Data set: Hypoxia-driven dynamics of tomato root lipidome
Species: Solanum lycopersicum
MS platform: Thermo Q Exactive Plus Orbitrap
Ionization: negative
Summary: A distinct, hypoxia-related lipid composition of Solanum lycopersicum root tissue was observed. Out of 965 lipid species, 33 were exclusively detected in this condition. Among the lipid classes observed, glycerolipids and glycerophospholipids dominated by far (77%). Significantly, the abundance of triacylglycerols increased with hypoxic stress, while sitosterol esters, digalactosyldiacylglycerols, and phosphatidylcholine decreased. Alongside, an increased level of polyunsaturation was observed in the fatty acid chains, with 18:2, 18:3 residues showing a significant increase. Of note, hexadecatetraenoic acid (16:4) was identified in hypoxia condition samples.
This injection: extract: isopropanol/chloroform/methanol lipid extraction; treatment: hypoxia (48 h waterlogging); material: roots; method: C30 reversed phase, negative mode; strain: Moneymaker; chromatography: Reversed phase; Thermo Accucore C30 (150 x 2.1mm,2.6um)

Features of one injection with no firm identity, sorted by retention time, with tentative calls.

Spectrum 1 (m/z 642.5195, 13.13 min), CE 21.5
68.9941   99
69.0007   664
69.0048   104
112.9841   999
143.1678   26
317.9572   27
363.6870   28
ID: Likely inorganic or metal-containing ion. This scan alone may not settle the call.

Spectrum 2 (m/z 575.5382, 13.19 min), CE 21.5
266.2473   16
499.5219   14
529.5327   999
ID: Likely inorganic or metal-containing ion. This scan alone may not settle the call.

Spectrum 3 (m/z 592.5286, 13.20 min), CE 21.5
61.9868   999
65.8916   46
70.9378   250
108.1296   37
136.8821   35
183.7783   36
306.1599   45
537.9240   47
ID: Likely inorganic or metal-containing ion.
